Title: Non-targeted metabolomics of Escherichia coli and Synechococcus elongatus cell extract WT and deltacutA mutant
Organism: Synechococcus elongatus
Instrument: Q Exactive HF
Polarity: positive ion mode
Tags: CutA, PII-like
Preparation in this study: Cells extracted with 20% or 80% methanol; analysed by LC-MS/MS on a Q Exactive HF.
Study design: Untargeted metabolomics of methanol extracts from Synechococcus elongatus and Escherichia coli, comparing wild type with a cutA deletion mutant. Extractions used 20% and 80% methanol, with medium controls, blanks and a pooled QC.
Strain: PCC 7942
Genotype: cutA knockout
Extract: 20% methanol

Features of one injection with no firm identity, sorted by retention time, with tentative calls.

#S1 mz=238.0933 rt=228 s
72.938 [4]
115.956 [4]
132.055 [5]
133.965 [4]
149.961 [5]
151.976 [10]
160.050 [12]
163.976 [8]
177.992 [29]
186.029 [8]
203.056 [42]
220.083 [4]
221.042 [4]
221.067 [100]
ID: Tentatively 6-propionylpteridine-2,4(1H,3H)-dione, CCC(=O)c1cnc2[nH]c(=O)[nH]c(=O)c2n1 (C9H8N4O3, [M+NH4]+). Another ion of the same compound would help confirm this.
Assigned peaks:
221.067 = C9H9N4O3+ (loss of NH3)
220.083 = C9H10N5O2+ (loss of H2O)
203.056 = C9H7N4O2+ (loss of H2O + NH3)
160.050 = C8H6N3O+ (loss of CH6N2O2)
132.055 = C7H6N3+

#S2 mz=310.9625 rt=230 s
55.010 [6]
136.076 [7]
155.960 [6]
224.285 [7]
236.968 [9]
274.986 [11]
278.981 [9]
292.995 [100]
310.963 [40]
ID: Losses from the precursor: HCl to 274.986.

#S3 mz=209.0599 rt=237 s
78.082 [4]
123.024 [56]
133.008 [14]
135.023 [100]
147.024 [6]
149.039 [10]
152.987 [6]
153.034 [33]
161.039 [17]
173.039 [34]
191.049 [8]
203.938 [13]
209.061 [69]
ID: Losses from the precursor: 2 H2O to 173.039, C2H4O2 to 149.039.

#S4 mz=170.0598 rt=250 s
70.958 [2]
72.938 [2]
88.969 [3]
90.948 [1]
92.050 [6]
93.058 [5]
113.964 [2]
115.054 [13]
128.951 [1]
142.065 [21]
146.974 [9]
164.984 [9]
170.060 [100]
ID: Composition C11H8NO+; not identified further.

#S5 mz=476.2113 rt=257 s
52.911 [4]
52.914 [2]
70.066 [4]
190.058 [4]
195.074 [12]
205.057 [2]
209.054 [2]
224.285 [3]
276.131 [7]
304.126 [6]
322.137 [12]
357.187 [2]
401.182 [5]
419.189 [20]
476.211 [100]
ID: C20H31N5NaO7+; most likely C20H31N5O7 as [M+Na]+. No structure assigned. Class: Polypeptides.
Assigned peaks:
476.211 = precursor
401.182 = C20H25N4O5+ (loss of H6NNaO2)
304.126 = C10H18N5O6+
209.054 = C7H10N2NaO4+
205.057 = C5H9N4O5+
195.074 = C7H12N2NaO3+
70.066 = C4H8N+

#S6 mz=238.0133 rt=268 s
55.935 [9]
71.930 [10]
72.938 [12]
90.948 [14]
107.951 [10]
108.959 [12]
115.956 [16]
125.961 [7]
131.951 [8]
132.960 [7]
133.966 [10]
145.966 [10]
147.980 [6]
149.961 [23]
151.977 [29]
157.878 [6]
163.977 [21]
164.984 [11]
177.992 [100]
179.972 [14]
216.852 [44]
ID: Likely inorganic or metal-containing ion.

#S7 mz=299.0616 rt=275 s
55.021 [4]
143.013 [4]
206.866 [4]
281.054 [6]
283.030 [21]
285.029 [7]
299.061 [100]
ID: Likely metal adduct ion. A better scan would help confirm this.

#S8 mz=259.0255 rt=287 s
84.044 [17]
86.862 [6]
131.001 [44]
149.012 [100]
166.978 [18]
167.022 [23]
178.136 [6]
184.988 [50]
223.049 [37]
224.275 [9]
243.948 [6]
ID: Likely metal adduct ion.

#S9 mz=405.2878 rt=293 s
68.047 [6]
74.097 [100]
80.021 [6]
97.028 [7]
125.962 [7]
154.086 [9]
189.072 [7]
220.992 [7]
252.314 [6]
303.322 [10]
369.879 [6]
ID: Small ions: 154.086 C8H12NO2+, 97.028 C5H5O2+.

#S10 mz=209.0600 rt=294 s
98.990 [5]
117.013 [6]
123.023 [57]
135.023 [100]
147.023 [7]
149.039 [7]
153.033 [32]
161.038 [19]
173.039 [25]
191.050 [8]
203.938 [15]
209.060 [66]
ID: Candidate ion formulas, none certain: C14H9O2+, score 0.86. Losses from the precursor: 2 H2O to 173.039.

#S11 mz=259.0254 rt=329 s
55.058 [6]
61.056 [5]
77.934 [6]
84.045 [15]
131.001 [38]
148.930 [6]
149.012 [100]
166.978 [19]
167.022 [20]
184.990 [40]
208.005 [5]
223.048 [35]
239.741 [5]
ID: Likely metal adduct ion.

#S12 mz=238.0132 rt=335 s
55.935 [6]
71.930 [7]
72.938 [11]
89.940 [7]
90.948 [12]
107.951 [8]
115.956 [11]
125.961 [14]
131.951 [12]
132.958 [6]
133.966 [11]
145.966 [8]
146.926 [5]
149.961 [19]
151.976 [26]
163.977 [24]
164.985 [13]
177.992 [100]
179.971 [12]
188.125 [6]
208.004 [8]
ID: Likely inorganic or metal-containing ion.

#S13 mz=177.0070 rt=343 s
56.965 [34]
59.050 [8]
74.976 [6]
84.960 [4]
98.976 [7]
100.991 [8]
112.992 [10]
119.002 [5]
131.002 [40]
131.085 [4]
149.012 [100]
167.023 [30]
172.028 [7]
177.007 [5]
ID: Likely calcium adduct ion: CaC4H9O5+.

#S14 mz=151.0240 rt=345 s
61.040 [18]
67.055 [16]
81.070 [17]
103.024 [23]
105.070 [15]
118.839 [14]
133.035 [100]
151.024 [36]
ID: Unassigned.

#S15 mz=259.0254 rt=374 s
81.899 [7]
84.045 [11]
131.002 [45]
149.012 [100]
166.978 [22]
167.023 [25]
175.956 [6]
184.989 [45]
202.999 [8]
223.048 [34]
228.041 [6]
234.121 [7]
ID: Likely metal adduct ion.

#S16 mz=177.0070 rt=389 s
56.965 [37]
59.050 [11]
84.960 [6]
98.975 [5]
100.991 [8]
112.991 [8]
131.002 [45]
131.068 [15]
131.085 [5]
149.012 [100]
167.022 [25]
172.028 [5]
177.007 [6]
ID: Likely calcium adduct ion: CaC4H9O5+.
